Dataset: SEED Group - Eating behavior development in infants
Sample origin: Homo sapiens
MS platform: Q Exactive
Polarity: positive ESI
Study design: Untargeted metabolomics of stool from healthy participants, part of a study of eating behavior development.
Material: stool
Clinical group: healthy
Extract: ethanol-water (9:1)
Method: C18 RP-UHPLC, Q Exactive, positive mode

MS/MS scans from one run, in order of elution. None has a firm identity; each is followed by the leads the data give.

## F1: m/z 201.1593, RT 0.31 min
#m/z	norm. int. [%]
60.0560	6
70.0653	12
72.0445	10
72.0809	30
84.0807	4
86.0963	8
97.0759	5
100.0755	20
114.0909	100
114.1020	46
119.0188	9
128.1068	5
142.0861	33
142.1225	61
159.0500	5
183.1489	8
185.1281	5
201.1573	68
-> Mass differences fit C3H9N to 142.0861. Fragments with one fitting formula: 142.1225 C8H16NO+, 142.0861 C7H12NO2+, 114.0909 C6H12NO+, 100.0755 C5H10NO+, 86.0963 C5H12N+, 72.0809 C4H10N+, 72.0445 C3H6NO+, 70.0653 C4H8N+.

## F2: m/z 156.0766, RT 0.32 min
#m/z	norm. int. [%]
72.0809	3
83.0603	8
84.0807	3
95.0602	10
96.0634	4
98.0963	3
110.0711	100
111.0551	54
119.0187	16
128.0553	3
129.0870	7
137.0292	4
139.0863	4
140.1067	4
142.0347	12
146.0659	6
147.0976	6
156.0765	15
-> C6H10N3O2+; most likely C6H9N3O2 as [M+H]+. No structure assigned. A better scan would help confirm this. Estimated probability 0.77.
Assigned peaks: 83.0603 C4H7N2+; 95.0602 C5H7N2+; 110.0711 C5H8N3+; 111.0551 C5H7N2O+; 156.0765 precursor
Possible structures for C6H9N3O2 [M+H]+ (probability): 0.32 histidine, NC(Cc1c[nH]cn1)C(=O)O; 0.68 not listed

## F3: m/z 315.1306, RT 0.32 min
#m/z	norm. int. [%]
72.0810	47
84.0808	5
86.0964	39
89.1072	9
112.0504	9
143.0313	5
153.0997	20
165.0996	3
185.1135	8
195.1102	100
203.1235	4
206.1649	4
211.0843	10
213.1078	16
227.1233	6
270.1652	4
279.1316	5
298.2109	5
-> Best ion formula, uncertain: C15H20N2NaO4+. A better scan would help confirm this. Estimated probability 0.74.
Assigned peaks: 72.0810 C4H10N+; 84.0808 C5H10N+; 86.0964 C5H12N+; 89.1072 C4H13N2+; 143.0313 C4H8NaO4+; 153.0997 C6H14N2NaO+; 195.1102 C8H16N2NaO2+; 211.0843 C11H12N2NaO+

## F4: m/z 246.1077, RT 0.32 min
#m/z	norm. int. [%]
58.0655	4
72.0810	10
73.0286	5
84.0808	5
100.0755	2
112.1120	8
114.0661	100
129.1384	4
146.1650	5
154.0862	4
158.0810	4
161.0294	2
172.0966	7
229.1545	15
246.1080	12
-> C9H16N3O5+; most likely C9H15N3O5 as [M+H]+. No structure assigned. A better scan would help confirm this. Estimated probability 0.80.
Assigned peaks: 58.0655 C3H8N+; 72.0810 C4H10N+; 73.0286 C3H5O2+; 84.0808 C5H10N+; 112.1120 C7H14N+; 114.0661 C4H8N3O+; 172.0966 C8H14NO3+; 246.1080 precursor

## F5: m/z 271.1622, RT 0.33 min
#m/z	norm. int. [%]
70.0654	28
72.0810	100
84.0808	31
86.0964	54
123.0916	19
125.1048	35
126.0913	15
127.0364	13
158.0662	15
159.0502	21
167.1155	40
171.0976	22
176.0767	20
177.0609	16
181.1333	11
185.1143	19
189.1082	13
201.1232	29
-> Mass differences fit C6H10O4 to 125.1048. Fragments with one fitting formula: 86.0964 C5H12N+, 84.0808 C5H10N+, 72.0810 C4H10N+, 70.0654 C4H8N+. Possible markers: 86.0964 (leucine or isoleucine immonium), 84.0808 (lysine or pipecolate immonium), 70.0654 (proline immonium).

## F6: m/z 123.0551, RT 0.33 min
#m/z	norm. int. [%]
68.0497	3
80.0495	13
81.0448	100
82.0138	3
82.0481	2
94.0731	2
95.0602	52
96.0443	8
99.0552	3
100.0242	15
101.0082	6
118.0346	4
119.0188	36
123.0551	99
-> [M+H]+ of C6H6N2O; best candidate, uncertain: 2-Acetylpyrazine, CC(=O)c1cnccn1. Estimated probability 0.51.
Assigned peaks: 80.0495 C5H6N+; 81.0448 C4H5N2+; 95.0602 C5H7N2+; 96.0443 C5H6NO+; 123.0551 precursor
Possible structures (probability): 0.51 2-Acetylpyrazine, CC(=O)c1cnccn1 as [M+H]+; 0.24 imidazole propionate, O=C(O)CCc1c[nH]cn1 as [M+H-H2O]+; 0.25 not listed

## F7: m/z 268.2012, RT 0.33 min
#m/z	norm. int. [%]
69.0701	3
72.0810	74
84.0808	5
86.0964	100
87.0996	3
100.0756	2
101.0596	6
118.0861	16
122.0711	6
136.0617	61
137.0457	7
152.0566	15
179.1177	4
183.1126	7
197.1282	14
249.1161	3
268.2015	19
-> Best ion formula, uncertain: C14H26N3O2+. A better scan would help confirm this. Estimated probability 0.74.
Assigned peaks: 72.0810 C4H10N+; 84.0808 C5H10N+; 86.0964 C5H12N+; 101.0596 C5H9O2+; 118.0861 C5H12NO2+; 122.0711 C6H8N3+; 179.1177 C10H15N2O+; 183.1126 C9H15N2O2+; 197.1282 C10H17N2O2+; 268.2015 precursor

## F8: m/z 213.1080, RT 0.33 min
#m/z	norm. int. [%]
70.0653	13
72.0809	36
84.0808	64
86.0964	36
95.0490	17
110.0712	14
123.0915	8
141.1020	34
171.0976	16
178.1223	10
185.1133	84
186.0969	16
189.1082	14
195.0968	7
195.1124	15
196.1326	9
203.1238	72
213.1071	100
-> Mass differences fit HCN to 186.0969, CO to 185.1133, C2H2O to 171.0976. Fragments with one fitting formula: 110.0712 C5H8N3+. Possible markers: 110.0712 (histidine immonium).

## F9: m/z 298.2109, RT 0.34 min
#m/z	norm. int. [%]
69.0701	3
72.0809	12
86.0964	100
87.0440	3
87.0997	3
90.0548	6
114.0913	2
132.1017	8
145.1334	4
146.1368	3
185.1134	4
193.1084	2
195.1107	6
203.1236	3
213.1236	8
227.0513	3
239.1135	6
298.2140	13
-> Fragments with one fitting formula: 132.1017 C6H14NO2+, 90.0548 C3H8NO2+, 86.0964 C5H12N+, 72.0809 C4H10N+. Possible markers: 86.0964 (leucine or isoleucine immonium).

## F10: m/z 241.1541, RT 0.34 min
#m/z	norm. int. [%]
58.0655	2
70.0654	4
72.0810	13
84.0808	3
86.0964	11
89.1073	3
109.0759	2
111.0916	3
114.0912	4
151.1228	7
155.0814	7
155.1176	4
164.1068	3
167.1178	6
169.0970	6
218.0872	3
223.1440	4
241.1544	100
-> Ion formula C12H21N2O3+; adduct and structure open. A better scan would help confirm this. Estimated probability 0.95.
Assigned peaks: 58.0655 C3H8N+; 70.0654 C4H8N+; 72.0810 C4H10N+; 84.0808 C5H10N+; 86.0964 C5H12N+; 89.1073 C4H13N2+; 109.0759 C6H9N2+; 111.0916 C6H11N2+; 114.0912 C6H12NO+; 151.1228 C9H15N2+; 155.0814 C7H11N2O2+; 155.1176 C8H15N2O+; 164.1068 C10H14NO+; 167.1178 C9H15N2O+; 169.0970 C8H13N2O2+; 223.1440 C12H19N2O2+; 241.1544 precursor

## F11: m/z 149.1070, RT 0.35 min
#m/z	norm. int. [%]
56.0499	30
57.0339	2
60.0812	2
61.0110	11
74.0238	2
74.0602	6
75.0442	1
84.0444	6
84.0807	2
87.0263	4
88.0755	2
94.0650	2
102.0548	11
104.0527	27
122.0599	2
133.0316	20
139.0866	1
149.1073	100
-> Ion formula C9H13N2+; adduct and structure open. A better scan would help confirm this.

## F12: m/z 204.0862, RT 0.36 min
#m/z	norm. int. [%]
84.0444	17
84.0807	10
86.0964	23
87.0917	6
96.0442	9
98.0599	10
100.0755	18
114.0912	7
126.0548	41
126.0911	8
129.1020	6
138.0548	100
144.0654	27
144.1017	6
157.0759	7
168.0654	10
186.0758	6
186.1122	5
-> [M+H-H2O]+ of C8H15NO6; probably N-acetylglucosamine, CC(=O)NC1C(O)OC(CO)C(O)C1O or a near isomer. Likely class: Organooxygen compounds. Estimated probability 0.72.
Assigned peaks: 84.0444 C4H6NO+; 84.0807 C5H10N+; 86.0964 C5H12N+; 96.0442 C5H6NO+; 98.0599 C5H8NO+; 100.0755 C5H10NO+; 114.0912 C6H12NO+; 126.0548 C6H8NO2+; 126.0911 C7H12NO+; 138.0548 C7H8NO2+; 144.0654 C6H10NO3+; 168.0654 C8H10NO3+; 186.0758 C8H12NO4+
Possible structures for C8H15NO6 [M+H-H2O]+ (probability): 0.42 N-acetylglucosamine, CC(=O)NC1C(O)OC(CO)C(O)C1O; 0.05 N-Acetyl-D-Mannosamine, CC(=O)NC(C=O)C(O)C(O)C(O)CO; 0.04 CC(=O)NC1C(O)C(O)OC(CO)C1O; 0.49 not listed

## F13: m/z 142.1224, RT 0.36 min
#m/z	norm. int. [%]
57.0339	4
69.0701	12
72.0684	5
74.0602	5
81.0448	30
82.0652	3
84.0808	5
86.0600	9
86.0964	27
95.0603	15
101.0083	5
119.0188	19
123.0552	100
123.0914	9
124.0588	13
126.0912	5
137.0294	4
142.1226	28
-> Best ion formula, uncertain: C8H16NO+. Some main peaks are unassigned, so the spectrum may be mixed.

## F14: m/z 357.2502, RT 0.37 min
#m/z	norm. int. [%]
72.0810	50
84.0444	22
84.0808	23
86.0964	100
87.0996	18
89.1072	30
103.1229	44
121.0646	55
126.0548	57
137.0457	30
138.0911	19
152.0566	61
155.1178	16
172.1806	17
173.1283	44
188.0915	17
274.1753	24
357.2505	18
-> Fragments with one fitting formula: 173.1283 C8H17N2O2+, 172.1806 C9H22N3+, 155.1178 C8H15N2O+, 138.0911 C8H12NO+, 137.0457 C5H5N4O+, 126.0548 C6H8NO2+, 121.0646 C8H9O+, 103.1229 C5H15N2+, 89.1072 C4H13N2+, 86.0964 C5H12N+, 84.0808 C5H10N+, 84.0444 C4H6NO+, 72.0810 C4H10N+. Possible markers: 86.0964 (leucine or isoleucine immonium), 84.0808 (lysine or pipecolate immonium), 84.0444 (glutamate or glutamine fragment).

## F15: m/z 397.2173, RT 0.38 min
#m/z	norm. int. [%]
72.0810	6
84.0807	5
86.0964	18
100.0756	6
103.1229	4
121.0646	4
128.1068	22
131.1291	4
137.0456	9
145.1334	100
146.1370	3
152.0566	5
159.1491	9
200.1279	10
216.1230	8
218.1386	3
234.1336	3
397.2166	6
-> Ranked ion formulas (unconfirmed): C16H33N2O9+ (84% of fragment height). If C16H33N2O9+: main product ions: 216.1230 C10H18NO4+, 200.1279 C10H18NO3+, 159.1491 C8H19N2O+, 145.1334 C7H17N2O+, 128.1068 C7H14NO+, 100.0756 C5H10NO+, 86.0964 C5H12N+, 84.0807 C5H10N+, 72.0810 C4H10N+.

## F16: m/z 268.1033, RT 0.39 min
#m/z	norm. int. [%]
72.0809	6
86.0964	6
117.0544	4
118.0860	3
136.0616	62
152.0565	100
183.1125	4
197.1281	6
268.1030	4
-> [M+H]+ of C10H13N5O4; probably Adenosine, Nc1ncnc2c1ncn2C1OC(CO)C(O)C1O or a near isomer. Estimated probability 0.82.
Assigned peaks: 72.0809 C4H10N+; 136.0616 C5H6N5+; 152.0565 C5H6N5O+; 268.1030 precursor
Possible structures for C10H13N5O4 [M+H]+ (probability): 0.40 Adenosine, Nc1ncnc2c1ncn2C1OC(CO)C(O)C1O; 0.60 not listed

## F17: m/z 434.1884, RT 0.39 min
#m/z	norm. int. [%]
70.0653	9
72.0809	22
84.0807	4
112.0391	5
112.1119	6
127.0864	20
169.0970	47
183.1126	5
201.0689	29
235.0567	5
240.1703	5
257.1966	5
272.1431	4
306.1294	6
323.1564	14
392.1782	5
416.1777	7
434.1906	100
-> C17H32N5O4S2+; most likely C17H31N5O4S2 as [M+H]+. No structure assigned. Likely class: Carboxylic acids and derivatives. Estimated probability 0.87.
Assigned peaks: 70.0653 C4H8N+; 72.0809 C4H10N+; 84.0807 C5H10N+; 112.0391 C5H6NO2+; 112.1119 C7H14N+; 127.0864 C6H11N2O+; 169.0970 C8H13N2O2+; 183.1126 C9H15N2O2+; 240.1703 C12H22N3O2+; 257.1966 C12H25N4O2+; 272.1431 C12H22N3O2S+; 306.1294 C12H24N3O2S2+; 323.1564 C12H27N4O2S2+; 392.1782 C15H30N5O3S2+; 416.1777 C17H30N5O3S2+; 434.1906 precursor

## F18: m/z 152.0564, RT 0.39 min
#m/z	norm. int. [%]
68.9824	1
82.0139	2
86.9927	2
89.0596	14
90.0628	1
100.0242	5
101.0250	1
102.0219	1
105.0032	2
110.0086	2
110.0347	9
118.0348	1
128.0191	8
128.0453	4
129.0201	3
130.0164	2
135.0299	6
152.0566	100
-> Ion formula C5H6N5O+; adduct and structure open.

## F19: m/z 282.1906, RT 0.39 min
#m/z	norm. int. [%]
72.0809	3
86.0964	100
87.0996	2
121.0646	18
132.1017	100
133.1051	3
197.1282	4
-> C12H28NO6+; most likely C12H27NO6 as [M+H]+. No structure assigned. Estimated probability 0.84.
Assigned peaks: 86.0964 C5H12N+; 121.0646 C8H9O+; 132.1017 C6H14NO2+
Possible structures for C12H27NO6 [M+H]+ (probability): 0.19 OCCOCCOCCOCCN(CCO)CCO; 0.07 OCCOCCNCCOCCOCCOCCO; 0.74 not listed

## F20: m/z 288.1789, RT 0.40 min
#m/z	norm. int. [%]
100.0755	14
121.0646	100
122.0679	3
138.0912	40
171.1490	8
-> Fragments with one fitting formula: 171.1490 C9H19N2O+, 138.0912 C8H12NO+, 100.0755 C5H10NO+. Ranked ion formulas (unconfirmed): C13H23N5NaO+ (89% of fragment height).

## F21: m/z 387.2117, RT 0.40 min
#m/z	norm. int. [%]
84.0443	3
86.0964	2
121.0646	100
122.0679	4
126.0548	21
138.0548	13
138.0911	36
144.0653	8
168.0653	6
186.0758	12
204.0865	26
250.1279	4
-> Best ion formula, uncertain: C18H31N2O7+. Estimated probability 0.58.
Assigned peaks: 121.0646 C8H9O+; 126.0548 C6H8NO2+; 138.0548 C7H8NO2+; 138.0911 C8H12NO+; 144.0653 C6H10NO3+; 168.0653 C8H10NO3+; 186.0758 C8H12NO4+; 204.0865 C8H14NO5+; 250.1279 C10H20NO6+

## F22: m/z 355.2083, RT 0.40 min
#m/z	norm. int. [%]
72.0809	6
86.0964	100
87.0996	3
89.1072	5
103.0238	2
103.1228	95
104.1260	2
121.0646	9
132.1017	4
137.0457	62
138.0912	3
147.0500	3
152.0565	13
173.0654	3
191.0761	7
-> Fragments with one fitting formula: 137.0457 C5H5N4O+, 121.0646 C8H9O+, 103.1228 C5H15N2+, 89.1072 C4H13N2+, 86.0964 C5H12N+, 72.0809 C4H10N+. Possible markers: 86.0964 (leucine or isoleucine immonium).

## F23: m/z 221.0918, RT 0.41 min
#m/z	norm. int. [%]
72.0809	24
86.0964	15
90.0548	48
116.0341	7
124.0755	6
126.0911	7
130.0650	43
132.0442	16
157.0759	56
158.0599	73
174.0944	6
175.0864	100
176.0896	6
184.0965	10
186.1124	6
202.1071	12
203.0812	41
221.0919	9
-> [M+H]+ of C11H12N2O3; best candidate, uncertain: Oxindolylalanine, NC(CC1C(=O)Nc2ccccc21)C(=O)O. Estimated probability 0.54.
Assigned peaks: 90.0548 C3H8NO2+; 116.0341 C4H6NO3+; 124.0755 C7H10NO+; 130.0650 C9H8N+; 132.0442 C8H6NO+; 157.0759 C10H9N2+; 158.0599 C10H8NO+; 175.0864 C10H11N2O+; 203.0812 C11H11N2O2+; 221.0919 precursor
Possible structures for C11H12N2O3 [M+H]+ (probability): 0.54 Oxindolylalanine, NC(CC1C(=O)Nc2ccccc21)C(=O)O; 0.04 2-(3-amino-2-oxo-3,4-dihydro-1H-quinolin-4-yl)acetic acid, NC1C(=O)Nc2ccccc2C1CC(=O)O; 0.04 2-amino-3-(3-hydroxyindol-3-yl)propanoic acid, NC(CC1(O)C=Nc2ccccc21)C(=O)O; 0.04 O=C(O)C1CC2(O)c3ccccc3NC2N1; 0.34 not listed

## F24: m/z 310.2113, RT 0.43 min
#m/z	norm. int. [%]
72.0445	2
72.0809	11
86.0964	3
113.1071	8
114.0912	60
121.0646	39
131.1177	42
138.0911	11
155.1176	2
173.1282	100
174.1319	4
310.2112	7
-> Best ion formula, uncertain: C16H28N3O3+. A better scan would help confirm this. Estimated probability 0.64.
Assigned peaks: 72.0809 C4H10N+; 113.1071 C6H13N2+; 114.0912 C6H12NO+; 121.0646 C8H9O+; 131.1177 C6H15N2O+; 138.0911 C8H12NO+; 173.1282 C8H17N2O2+; 310.2112 precursor

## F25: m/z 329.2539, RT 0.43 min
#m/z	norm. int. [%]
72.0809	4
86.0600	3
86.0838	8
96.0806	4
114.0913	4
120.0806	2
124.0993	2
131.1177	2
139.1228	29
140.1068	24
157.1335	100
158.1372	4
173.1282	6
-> Ranked ion formulas (unconfirmed): C16H33N4O3+ (91% of fragment height). The first would be C16H32N4O3 as [M+H]+. If C16H33N4O3+: fragment formulas: 173.1282 C8H17N2O2+, 157.1335 C8H17N2O+, 140.1068 C8H14NO+, 139.1228 C8H15N2+, 72.0809 C4H10N+.
